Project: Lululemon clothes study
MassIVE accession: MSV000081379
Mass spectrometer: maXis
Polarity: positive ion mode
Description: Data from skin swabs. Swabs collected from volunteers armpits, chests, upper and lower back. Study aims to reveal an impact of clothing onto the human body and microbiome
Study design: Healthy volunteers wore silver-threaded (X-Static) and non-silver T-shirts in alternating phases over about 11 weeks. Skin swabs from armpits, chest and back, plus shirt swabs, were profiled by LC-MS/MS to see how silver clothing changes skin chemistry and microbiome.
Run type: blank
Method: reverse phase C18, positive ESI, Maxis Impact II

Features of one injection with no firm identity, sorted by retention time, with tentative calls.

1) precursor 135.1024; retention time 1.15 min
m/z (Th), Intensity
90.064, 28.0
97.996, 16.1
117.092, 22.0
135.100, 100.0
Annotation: The ion is C6H15O3+. A better scan would help confirm this.

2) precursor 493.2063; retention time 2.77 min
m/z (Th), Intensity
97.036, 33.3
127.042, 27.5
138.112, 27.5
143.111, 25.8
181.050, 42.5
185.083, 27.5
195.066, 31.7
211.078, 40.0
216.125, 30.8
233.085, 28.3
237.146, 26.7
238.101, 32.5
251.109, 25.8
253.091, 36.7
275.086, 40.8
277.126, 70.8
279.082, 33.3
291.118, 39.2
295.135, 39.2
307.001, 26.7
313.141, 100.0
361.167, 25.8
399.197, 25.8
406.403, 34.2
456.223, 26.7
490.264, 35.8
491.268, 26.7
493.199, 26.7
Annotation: Losses from the precursor: C5H8O4 to 361.167, C6H12O6 to 313.141.

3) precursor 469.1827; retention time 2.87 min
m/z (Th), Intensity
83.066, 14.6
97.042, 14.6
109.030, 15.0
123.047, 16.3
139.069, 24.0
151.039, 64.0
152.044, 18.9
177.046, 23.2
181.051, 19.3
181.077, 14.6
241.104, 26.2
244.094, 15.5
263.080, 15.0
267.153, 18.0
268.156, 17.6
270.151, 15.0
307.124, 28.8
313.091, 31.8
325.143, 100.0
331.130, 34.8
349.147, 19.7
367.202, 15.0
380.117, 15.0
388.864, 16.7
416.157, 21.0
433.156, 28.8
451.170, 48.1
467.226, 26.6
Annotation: Losses from the precursor: H2O to 451.170. Tentative formulas, best first: C21H29N2O10+, score 0.27.

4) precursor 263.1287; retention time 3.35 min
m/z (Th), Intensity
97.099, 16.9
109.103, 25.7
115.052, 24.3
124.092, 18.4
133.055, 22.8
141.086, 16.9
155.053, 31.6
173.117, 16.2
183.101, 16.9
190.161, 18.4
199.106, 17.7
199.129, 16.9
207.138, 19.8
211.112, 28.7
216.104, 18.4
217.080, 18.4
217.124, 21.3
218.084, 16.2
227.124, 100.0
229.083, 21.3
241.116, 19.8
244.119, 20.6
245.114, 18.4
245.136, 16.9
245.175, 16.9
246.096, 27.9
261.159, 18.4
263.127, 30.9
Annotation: Best ion formula, uncertain: C15H19O4+. Much of the strong signal is not assigned to this ion.

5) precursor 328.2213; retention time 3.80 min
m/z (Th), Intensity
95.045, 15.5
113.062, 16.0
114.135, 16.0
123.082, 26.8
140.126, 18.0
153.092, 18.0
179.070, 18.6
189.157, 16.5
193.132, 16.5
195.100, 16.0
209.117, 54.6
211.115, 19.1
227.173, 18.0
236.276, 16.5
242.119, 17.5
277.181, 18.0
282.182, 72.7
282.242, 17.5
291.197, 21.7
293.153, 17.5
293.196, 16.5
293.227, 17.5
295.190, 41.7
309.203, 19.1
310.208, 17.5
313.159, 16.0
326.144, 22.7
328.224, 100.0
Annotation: Best ion formula, uncertain: C16H30N3O4+. The call may need more than this one scan.
Assigned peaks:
  m/z 328.224 precursor
  m/z 282.182 C14H24N3O3+ (loss of C2H6O)
  m/z 227.173 C12H23N2O2+
  m/z 209.117 C12H17O3+
  m/z 193.132 C11H17N2O+
  m/z 179.070 C10H11O3+
  m/z 153.092 C9H13O2+
  m/z 123.082 C8H11O+
Ranked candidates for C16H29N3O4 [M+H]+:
  Diprotin B, CC(C)CC(NC(=O)C1CCCN1C(=O)C(N)C(C)C)C(=O)O: 10%
  CCC(C)C(NC(=O)C1CCCN1C(=O)C(N)C(C)C)C(=O)O: 6%
  Ile-Pro-Val, CCC(C)C(N)C(=O)N1CCCC1C(=O)NC(C(=O)O)C(C)C: 6%
  other: 78%

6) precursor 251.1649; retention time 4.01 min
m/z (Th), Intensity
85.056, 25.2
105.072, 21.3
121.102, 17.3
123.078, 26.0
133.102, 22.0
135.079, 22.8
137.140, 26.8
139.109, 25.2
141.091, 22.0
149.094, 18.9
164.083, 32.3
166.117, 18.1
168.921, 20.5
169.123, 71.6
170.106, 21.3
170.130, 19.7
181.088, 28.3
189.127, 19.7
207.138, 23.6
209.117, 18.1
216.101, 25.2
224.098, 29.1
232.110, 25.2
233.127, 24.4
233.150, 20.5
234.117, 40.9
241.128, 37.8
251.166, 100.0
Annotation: Best ion formula, uncertain: C15H23O3+. Much of the strong signal is not assigned to this ion.

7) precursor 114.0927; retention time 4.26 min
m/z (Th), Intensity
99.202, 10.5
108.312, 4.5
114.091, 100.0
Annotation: Best ion formula, uncertain: C6H12NO+. A better scan would help confirm this.

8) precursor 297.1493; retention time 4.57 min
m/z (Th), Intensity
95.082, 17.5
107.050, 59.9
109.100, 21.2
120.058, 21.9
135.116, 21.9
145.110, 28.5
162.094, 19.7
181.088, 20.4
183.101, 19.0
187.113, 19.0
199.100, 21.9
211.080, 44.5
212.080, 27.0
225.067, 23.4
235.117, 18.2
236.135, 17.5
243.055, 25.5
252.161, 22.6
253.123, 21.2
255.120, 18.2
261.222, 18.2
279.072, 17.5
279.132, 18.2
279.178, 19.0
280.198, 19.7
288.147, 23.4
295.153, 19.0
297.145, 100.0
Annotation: The ion is C19H21O3+. A better scan would help confirm this. Much of the strong signal is not assigned to this ion.

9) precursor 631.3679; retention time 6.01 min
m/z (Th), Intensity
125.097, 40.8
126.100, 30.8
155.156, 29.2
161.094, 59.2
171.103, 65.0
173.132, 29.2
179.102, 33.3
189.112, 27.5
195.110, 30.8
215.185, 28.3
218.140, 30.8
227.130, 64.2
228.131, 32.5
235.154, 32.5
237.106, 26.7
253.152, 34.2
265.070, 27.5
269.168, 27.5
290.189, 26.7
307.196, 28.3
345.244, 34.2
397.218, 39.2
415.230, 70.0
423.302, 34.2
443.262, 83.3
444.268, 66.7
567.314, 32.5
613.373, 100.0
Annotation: Unknown.

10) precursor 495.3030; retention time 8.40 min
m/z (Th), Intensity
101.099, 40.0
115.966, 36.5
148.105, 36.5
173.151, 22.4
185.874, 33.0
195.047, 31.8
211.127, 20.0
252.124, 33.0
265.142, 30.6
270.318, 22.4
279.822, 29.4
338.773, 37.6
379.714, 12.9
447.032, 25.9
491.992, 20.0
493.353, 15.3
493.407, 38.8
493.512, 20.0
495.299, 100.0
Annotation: Best ion formula, uncertain: C29H45NaO3P+. This ion alone may not settle the call.

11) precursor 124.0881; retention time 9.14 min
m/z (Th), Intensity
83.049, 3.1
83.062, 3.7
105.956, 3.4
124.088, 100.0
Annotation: Best ion formula, uncertain: C6H10N3+. A better scan would help confirm this.
Assigned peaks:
  m/z 124.088 precursor
  m/z 83.062 C4H7N2+ (loss of C2H3N)
